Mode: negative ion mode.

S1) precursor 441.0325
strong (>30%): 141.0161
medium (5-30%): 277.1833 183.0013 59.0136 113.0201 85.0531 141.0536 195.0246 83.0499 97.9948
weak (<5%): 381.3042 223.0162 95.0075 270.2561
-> Reads as magnesium adduct ion (MgC16H16NO10Cl-). Eluted at 14.2 min. Energy setting: 20.

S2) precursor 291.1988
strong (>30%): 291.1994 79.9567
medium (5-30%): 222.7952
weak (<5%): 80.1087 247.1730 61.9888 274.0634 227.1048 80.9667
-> Ranked ion formulas (unconfirmed): C15H31O3S- 0.16. Eluted at 13.9 min. Energy setting: 20.

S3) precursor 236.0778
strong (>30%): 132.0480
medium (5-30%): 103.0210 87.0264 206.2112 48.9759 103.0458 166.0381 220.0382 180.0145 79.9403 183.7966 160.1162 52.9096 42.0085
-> Mass differences fit C4H8 to 180.0145. Ranked ion formulas (unconfirmed): C9H18NO2S2- 0.24. Eluted at 13.4 min. Energy setting: 20.

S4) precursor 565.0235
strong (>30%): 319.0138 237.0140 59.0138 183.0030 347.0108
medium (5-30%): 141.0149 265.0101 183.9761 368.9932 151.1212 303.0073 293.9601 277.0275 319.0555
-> Fragments with one fitting formula: 59.0138 C2H3O2-. Eluted at 14.0 min. Energy setting: 20.

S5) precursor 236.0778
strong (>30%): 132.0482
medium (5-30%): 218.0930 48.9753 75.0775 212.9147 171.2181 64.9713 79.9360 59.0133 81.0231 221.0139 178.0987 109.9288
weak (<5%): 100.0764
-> Fragments with one fitting formula: 59.0133 C2H3O2-. Ranked ion formulas (unconfirmed): C9H18NO2S2- 0.11. Eluted at 13.5 min. Energy setting: 20.

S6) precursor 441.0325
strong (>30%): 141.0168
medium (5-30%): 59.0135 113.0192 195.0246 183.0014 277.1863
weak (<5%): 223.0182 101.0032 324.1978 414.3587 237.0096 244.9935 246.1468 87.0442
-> Reads as magnesium adduct ion (MgC16H16NO10Cl-). Eluted at 14.3 min. Energy setting: 20.

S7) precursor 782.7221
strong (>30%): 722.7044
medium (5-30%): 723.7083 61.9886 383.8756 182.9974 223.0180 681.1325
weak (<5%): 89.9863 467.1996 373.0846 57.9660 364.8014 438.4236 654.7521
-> Probably Cer 46:0;O3, C46H93NO4, as [M+CH3COO]-. Eluted at 13.0 min. Energy setting: 20.

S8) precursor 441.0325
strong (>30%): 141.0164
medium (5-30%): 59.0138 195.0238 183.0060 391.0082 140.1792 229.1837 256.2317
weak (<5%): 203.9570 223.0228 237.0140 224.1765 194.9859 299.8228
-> Reads as magnesium adduct ion (MgC16H16NO10Cl-). Eluted at 13.1 min. Energy setting: 20.

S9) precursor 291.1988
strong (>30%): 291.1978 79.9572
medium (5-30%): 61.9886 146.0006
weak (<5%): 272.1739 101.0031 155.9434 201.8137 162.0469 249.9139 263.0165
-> Ranked ion formulas (unconfirmed): C15H31O3S- 0.18. Eluted at 14.3 min. Energy setting: 20.

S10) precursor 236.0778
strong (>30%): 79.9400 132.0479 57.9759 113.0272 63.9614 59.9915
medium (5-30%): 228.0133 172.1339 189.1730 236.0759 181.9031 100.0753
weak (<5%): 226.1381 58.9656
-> Ranked ion formulas (unconfirmed): C9H18NO2S2- 0.55. If right, neutral C9H19NO2S2, [M-H]-. If C9H18NO2S2-: assigned ions: 132.0479 C5H10NOS-, 57.9759 CNS-. Eluted at 13.7 min. Energy setting: 20.

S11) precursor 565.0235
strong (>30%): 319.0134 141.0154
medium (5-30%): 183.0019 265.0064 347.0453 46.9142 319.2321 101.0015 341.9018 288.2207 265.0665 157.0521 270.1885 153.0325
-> Ranked ion formulas (unconfirmed): C13H19N4O17P2- 0.19. Eluted at 13.4 min. Energy setting: 20.

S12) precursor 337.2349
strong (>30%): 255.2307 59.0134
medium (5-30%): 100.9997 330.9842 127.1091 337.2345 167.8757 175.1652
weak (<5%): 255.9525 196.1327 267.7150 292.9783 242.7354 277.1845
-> Fragments with one fitting formula: 59.0134 C2H3O2-. Eluted at 14.1 min. Energy setting: 20.

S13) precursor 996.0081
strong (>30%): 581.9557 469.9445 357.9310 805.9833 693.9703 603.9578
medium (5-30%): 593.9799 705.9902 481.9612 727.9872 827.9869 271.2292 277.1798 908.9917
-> No confident match or formula. Eluted at 13.1 min. Energy setting: 20.

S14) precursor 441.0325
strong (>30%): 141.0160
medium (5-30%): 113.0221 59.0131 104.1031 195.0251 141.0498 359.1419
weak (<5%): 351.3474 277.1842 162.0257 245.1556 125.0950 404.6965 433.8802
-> Reads as magnesium adduct ion (MgC16H16NO10Cl-). Eluted at 13.6 min. Energy setting: 20.

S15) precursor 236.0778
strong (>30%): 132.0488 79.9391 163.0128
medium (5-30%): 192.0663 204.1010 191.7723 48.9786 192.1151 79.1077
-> Ranked ion formulas (unconfirmed): C9H18NO2S2- 0.39. Eluted at 13.0 min. Energy setting: 20.

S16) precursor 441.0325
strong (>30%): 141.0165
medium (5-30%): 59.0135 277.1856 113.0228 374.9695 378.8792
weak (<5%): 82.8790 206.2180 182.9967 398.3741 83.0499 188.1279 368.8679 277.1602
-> Reads as magnesium adduct ion (MgC16H16NO10Cl-). Eluted at 14.2 min. Energy setting: 20.

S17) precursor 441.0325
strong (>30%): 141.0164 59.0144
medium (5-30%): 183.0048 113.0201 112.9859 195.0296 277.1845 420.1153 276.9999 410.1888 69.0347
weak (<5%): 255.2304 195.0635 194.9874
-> Reads as magnesium adduct ion (MgC16H16NO10Cl-). Eluted at 13.8 min. Energy setting: 20.

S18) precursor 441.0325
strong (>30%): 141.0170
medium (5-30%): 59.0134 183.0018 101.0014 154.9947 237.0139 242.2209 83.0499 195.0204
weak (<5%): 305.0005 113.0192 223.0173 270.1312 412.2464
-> Reads as magnesium adduct ion (MgC16H16NO10Cl-). Eluted at 13.4 min. Energy setting: 20.

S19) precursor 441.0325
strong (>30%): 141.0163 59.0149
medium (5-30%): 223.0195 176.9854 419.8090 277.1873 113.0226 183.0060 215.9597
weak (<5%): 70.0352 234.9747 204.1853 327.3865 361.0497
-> Reads as magnesium adduct ion (MgC16H16NO10Cl-). Eluted at 13.9 min. Energy setting: 20.

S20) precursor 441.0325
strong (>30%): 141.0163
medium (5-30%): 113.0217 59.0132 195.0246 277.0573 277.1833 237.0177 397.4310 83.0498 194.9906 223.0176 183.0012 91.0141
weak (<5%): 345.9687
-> Reads as magnesium adduct ion (MgC16H16NO10Cl-). Eluted at 14.1 min. Energy setting: 20.

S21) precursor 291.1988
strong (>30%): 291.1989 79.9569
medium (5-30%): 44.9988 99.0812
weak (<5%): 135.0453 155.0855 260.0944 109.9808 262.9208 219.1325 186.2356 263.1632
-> Fragments with one fitting formula: 99.0812 C6H11O-. Ranked ion formulas (unconfirmed): C15H31O3S- 0.36. Eluted at 13.1 min. Energy setting: 20.

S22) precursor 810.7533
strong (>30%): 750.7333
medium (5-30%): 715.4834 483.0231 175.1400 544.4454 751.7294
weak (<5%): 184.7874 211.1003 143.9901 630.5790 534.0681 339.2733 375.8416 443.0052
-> Mass differences fit C2H4O2 to 750.7333. Probably Cer 48:0;O3, C48H97NO4, as [M+CH3COO]-. Eluted at 13.4 min. Energy setting: 20.

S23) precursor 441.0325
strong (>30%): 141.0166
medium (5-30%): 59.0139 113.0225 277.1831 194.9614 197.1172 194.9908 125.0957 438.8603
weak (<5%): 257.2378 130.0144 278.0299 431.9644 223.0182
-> Reads as magnesium adduct ion (MgC16H16NO10Cl-). Eluted at 14.4 min. Energy setting: 20.

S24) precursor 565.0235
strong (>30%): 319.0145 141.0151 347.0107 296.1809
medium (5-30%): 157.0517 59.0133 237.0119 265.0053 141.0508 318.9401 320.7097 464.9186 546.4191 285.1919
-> Fragments with one fitting formula: 157.0517 C8H5N4-, 59.0133 C2H3O2-. Eluted at 13.3 min. Energy setting: 20.

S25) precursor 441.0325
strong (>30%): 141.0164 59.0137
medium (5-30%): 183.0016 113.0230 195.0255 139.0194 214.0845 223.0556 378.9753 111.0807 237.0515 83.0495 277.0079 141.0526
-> Reads as magnesium adduct ion (MgC16H16NO10Cl-). Eluted at 13.5 min. Energy setting: 20.

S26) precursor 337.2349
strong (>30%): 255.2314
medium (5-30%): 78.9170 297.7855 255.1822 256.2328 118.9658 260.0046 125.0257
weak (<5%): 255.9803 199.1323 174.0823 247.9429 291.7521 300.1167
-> No annotation. Eluted at 13.8 min. Energy setting: 20.

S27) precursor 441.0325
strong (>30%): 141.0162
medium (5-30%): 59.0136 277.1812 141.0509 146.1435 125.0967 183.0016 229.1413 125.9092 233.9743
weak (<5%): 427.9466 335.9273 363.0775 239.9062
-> Reads as magnesium adduct ion (MgC16H16NO10Cl-). Eluted at 14.0 min. Energy setting: 20.

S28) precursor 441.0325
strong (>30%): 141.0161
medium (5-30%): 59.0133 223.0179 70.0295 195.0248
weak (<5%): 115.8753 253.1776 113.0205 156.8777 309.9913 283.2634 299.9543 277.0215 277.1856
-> Fragments with one fitting formula: 70.0295 C3H4NO-, 59.0133 C2H3O2-. Eluted at 13.2 min. Energy setting: 20.

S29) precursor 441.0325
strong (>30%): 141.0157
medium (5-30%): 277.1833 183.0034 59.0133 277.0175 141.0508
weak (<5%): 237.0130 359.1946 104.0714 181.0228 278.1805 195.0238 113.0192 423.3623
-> Reads as magnesium adduct ion (MgC16H16NO10Cl-). Eluted at 13.9 min. Energy setting: 20.

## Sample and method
Species named by the depositors: Mesocricetus auratus
Acquired on: Agilent 6545 QTOF
Preparation in this study: Right brain hemisphere snap-frozen, lipids extracted at CEMBIO; reversed-phase UHPLC (Poroshell 120 EC-C18) with Agilent 6545 QTOF-MS, positive and negative ESI, iterative MS/MS.
This injection: chromatography: Reversed phase; Agilent InfinityLab Poroshell 120 EC-C18 (100 x 3mm,2.7um); material: Brain
Title: Advanced Lipidomics Using UHPLC-ESI-QTOF-MS/MS Reveals Novel Lipids in Hibernating Syrian Hamsters
